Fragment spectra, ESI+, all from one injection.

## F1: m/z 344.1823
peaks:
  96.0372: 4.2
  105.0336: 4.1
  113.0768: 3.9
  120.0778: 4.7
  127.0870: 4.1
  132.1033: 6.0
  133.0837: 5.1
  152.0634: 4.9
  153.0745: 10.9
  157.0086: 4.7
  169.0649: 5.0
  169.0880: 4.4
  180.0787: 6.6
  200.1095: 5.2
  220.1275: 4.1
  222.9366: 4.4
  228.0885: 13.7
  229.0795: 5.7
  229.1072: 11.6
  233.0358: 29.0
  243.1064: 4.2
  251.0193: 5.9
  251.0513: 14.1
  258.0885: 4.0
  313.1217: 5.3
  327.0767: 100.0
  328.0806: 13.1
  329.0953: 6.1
Tentative composition C15H26N3O6+. This scan alone may not settle the call. Much of the strong signal is not assigned to this ion. Elutes at 116 s.

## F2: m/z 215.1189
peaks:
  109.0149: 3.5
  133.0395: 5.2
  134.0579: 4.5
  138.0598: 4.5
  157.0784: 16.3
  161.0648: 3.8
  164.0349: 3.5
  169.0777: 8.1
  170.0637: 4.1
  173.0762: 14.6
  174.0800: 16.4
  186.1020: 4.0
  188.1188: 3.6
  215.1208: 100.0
Mass differences fit C2H7N to 170.0637, C2H6O to 169.0777. Elutes at 126 s.

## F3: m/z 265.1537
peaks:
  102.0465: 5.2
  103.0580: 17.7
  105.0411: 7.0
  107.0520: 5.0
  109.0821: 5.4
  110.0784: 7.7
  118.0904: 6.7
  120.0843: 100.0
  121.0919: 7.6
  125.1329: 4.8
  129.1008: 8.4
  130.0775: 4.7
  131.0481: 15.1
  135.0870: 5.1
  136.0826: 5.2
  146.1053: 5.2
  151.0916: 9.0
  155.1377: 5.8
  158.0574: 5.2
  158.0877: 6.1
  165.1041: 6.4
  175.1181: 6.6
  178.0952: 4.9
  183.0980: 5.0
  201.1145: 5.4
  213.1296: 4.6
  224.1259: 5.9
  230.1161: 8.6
C14H21N2O3+; most likely C14H20N2O3 as [M+H]+. No structure assigned. Much of the strong signal is not assigned to this ion. Elutes at 137 s.

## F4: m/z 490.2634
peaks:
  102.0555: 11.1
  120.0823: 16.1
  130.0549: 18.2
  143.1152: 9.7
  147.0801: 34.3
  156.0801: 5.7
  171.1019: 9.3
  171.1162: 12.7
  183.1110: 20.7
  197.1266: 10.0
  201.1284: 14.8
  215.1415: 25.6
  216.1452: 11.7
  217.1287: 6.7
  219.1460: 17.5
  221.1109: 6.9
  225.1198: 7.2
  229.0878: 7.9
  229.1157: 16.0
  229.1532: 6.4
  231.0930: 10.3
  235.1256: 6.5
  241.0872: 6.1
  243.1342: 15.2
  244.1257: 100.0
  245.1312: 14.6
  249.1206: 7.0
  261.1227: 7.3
Tentative composition C24H36N5O6+. This scan alone may not settle the call. Estimated probability 0.72. Elutes at 142 s.
Candidates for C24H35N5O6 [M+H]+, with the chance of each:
CC(C)C(NC(=O)C(N)Cc1ccccc1)C(=O)N1CCCC1C(=O)NC(CCC(N)=O)C(=O)O (in silico) 9%
CC(C)C(N)C(=O)NC(Cc1ccccc1)C(=O)N1CCCC1C(=O)NC(CCC(N)=O)C(=O)O (in silico) 3%
none of these 88%
Assigned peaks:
102.0555 C4H8NO2+
120.0823 C8H10N+
171.1019 C9H15O3+
183.1110 C4H15N4O4+
197.1266 C5H17N4O4+
201.1284 C14H17O+
215.1415 C10H19N2O3+
219.1460 C8H19N4O3+
225.1198 C6H17N4O5+
229.0878 C14H13O3+
229.1157 C5H17N4O6+
231.0930 C16H11N2+
235.1256 C16H15N2+
241.0872 C15H13O3+
243.1342 C11H19N2O4+
244.1257 C5H18N5O6+
249.1206 C8H17N4O5+

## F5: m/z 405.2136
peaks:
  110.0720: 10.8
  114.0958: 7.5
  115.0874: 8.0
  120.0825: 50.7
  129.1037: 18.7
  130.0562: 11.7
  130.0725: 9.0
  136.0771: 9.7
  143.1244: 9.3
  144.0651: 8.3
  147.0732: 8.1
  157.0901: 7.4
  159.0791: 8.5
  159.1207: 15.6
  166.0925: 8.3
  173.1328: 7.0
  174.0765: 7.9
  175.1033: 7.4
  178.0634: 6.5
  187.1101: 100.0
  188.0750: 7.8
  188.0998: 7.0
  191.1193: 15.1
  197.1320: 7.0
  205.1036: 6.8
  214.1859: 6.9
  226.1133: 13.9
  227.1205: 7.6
Small ions: 136.0771 C8H10NO+, 129.1037 C6H13N2O+, 120.0825 C8H10N+, 115.0874 C5H11N2O+. Elutes at 144 s.

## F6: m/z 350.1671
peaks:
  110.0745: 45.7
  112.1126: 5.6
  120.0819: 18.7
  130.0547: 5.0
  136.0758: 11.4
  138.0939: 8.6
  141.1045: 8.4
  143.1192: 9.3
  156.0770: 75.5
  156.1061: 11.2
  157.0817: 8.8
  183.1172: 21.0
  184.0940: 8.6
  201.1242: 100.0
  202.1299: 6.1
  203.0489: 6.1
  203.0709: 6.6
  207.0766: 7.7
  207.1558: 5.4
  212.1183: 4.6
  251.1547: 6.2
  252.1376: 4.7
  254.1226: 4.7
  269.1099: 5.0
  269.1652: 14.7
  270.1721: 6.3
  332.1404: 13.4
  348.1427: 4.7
Small ions: 156.0770 C6H10N3O2+, 143.1192 C7H15N2O+, 120.0819 C8H10N+, 112.1126 C7H14N+. Elutes at 150 s.

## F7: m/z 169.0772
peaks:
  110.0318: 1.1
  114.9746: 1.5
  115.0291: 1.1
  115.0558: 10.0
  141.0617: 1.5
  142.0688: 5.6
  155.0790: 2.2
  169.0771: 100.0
Mass differences fit HCN to 142.0688. Small ions: 115.0558 C9H7+. Elutes at 154 s.

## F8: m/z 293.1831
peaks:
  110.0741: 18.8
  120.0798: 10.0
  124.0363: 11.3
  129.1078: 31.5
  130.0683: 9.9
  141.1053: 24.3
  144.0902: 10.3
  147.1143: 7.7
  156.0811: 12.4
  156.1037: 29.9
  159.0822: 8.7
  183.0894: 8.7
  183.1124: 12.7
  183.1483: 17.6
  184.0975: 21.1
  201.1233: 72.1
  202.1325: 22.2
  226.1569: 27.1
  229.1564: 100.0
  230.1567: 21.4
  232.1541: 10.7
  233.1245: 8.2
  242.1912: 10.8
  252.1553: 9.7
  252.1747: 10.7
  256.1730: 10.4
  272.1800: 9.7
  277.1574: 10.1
Small ions: 156.1037 C8H14NO2+. Elutes at 158 s.

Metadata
Source given for the study: animalia
Instrument: maXis
Preparation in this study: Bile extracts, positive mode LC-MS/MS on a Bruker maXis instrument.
Method: positive mode LC-MS/MS, maXis
Material: bile
Title: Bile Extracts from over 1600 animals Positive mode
Tags: Bile Acids, Animals, Bile Salts
Accession: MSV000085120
